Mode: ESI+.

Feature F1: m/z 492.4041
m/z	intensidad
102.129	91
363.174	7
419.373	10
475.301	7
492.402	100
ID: Candidate ion formulas, none certain: C30H54NO4+ (score 0.47, explains 42%). Low-mass fragments fit 102.129 C6H16N+. RT 4.7 min.

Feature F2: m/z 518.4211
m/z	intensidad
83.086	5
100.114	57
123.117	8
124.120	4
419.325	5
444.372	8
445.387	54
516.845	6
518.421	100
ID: Low-mass fragments fit 123.117 C9H15+, 83.086 C6H11+. RT 4.7 min.

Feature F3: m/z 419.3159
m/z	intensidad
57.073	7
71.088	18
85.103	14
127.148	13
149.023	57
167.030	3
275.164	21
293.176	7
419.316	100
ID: Likely Diisononyl phthalate, CC(C)CCCCCCOC(=O)c1ccccc1C(=O)OCCCCCCC(C)C or a close isomer (C26H42O4, [M+H]+). Likely class: Benzene and substituted derivatives. RT 4.7 min.
Fragment ions: 127.148 = C9H19+ | 149.023 = C8H5O3+ | 275.164 = C17H23O3+ (loss of C9H20O) | 293.176 = C17H25O4+ (loss of C9H18) | 419.316 = C26H43O4+ precursor
Chance of each structure for C26H42O4 [M+H]+: Diisononyl phthalate, CC(C)CCCCCCOC(=O)c1ccccc1C(=O)OCCCCCCC(C)C: 0.76 | Bis(3,5,5-trimethylhexyl) phthalate, CC(CCOC(=O)c1ccccc1C(=O)OCCC(C)CC(C)(C)C)CC(C)(C)C: 0.08 | not listed: 0.16

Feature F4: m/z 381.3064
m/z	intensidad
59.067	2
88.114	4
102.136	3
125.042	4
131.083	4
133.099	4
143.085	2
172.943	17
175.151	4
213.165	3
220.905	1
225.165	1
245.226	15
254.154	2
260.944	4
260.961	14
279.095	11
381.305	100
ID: Low-mass fragments fit 143.085 C11H11+. RT 5.0 min.

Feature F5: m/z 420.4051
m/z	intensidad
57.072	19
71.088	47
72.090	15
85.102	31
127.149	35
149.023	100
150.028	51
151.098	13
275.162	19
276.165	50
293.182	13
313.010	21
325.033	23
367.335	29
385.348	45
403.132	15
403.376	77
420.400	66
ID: Low-mass fragments fit 127.149 C9H19+, 85.102 C6H13+. RT 4.7 min.

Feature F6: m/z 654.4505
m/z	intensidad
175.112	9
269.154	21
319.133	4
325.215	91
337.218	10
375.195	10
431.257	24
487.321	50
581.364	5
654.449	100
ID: [M+NH4]+ of C43H56O4; a weak lead is CC(C)(C)c1ccc(O)c(Cc2cc(C(C)(C)C)cc(Cc3cc(C(C)(C)C)cc(Cc4cc(C(C)(C)C)ccc4O)c3O)c2O)c1 or something close to it. Likely class: Benzene and substituted derivatives. RT 4.7 min.
Fragment ions: 175.112 = C12H15O+ | 269.154 = C18H21O2+ | 319.133 = C21H19O3+ | 325.215 = C22H29O2+ | 337.218 = C23H29O2+ | 375.195 = C25H27O3+ | 431.257 = C29H35O3+ | 487.321 = C33H43O3+ (loss of C10H17NO) | 581.364 = C39H49O4+ (loss of C4H11N) | 654.449 = C43H60NO4+ precursor
Chance of each structure for C43H56O4 [M+NH4]+: CC(C)(C)c1ccc(O)c(Cc2cc(C(C)(C)C)cc(Cc3cc(C(C)(C)C)cc(Cc4cc(C(C)(C)C)ccc4O)c3O)c2O)c1: 0.28 | CC(C)(C)c1cc(Cc2ccc(O)c(C(C)(C)C)c2)c(O)c(Cc2cc(C(C)(C)C)cc(Cc3ccc(O)c(C(C)(C)C)c3)c2O)c1: 0.06 | CC(C)(C)c1cc(C(c2ccc(O)c(C(C)(C)C)c2)C(C)(c2ccc(O)c(C(C)(C)C)c2)c2ccc(O)c(C(C)(C)C)c2)ccc1O: 0.04 | not listed: 0.62

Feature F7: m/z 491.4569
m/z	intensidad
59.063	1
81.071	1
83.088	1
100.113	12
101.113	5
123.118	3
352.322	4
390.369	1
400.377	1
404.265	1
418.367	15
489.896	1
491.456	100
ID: [M+H]+ of C31H58N2O2; a weak lead is CCCCCCCCCCCCCCCCCCC1CC(=O)N(C2CC(C)(C)NC(C)(C)C2)C1=O or something close to it. RT 4.7 min.
Fragment ions: 100.113 = C6H14N+ | 123.118 = C9H15+ | 352.322 = C22H42NO2+ (loss of C9H17N) | 418.367 = C27H48NO2+ (loss of C4H11N) | 491.456 = C31H59N2O2+ precursor
Chance of each structure for C31H58N2O2 [M+H]+: CCCCCCCCCCCCCCCCCCC1CC(=O)N(C2CC(C)(C)NC(C)(C)C2)C1=O: 0.70 | not listed: 0.30

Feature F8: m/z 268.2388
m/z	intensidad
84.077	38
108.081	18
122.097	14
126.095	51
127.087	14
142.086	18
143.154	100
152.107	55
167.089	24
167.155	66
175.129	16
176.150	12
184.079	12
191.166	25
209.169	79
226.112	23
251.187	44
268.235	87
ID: Low-mass fragments fit 167.155 C10H19N2+, 143.154 C8H19N2+, 122.097 C8H12N+, 108.081 C7H10N+. RT 4.8 min.

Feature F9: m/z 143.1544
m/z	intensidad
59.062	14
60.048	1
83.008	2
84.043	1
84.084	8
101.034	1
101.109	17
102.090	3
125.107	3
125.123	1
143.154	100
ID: Ion formula probably C8H19N2+. The call may need more than this one scan. RT 4.7 min.

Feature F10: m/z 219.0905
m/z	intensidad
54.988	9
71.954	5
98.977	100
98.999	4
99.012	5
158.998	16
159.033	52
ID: Likely metal adduct ion. RT 4.7 min.

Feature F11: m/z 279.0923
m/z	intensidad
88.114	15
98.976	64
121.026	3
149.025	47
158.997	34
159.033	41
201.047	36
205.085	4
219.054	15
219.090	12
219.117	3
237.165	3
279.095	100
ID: Composition C18H16OP+; not identified further. Some main peaks are unassigned, so the spectrum may be mixed. RT 4.8 min.

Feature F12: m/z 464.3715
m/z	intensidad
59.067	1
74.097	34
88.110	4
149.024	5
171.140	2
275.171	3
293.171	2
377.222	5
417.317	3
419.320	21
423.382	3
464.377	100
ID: Ion formula probably C28H50NO4+. The call may need more than this one scan. RT 4.8 min.
Fragment ions: 74.097 = C4H12N+ | 149.024 = C8H5O3+ | 464.377 = C28H50NO4+ precursor

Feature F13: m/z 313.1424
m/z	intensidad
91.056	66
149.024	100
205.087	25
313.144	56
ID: [M+H]+ of C19H20O4; a weak lead is Benzyl butyl phthalate, CCCCOC(=O)c1ccccc1C(=O)OCc1ccccc1 or something close to it. The call may need more than this one scan. RT 4.5 min.
Fragment ions: 149.024 = C8H5O3+ (loss of C11H16O) | 205.087 = C12H13O3+ (loss of C7H8O) | 313.144 = C19H21O4+ precursor
Chance of each structure for C19H20O4 [M+H]+: Benzyl butyl phthalate, CCCCOC(=O)c1ccccc1C(=O)OCc1ccccc1: 0.55 | not listed: 0.45

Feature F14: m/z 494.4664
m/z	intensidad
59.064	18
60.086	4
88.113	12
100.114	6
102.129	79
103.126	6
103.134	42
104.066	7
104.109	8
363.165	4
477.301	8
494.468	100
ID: Low-mass fragments fit 102.129 C6H16N+, 88.113 C5H14N+. RT 4.9 min.

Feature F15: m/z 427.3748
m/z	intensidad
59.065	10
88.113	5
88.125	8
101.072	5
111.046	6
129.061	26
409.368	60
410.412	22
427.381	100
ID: Low-mass fragments fit 101.072 C4H9N2O+, 88.113 C5H14N+. RT 4.8 min.

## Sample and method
Organism: Mus musculus
Genotype: db/db
Enos background: +/+
Material: sciatic nerve
Health: diabetic
Data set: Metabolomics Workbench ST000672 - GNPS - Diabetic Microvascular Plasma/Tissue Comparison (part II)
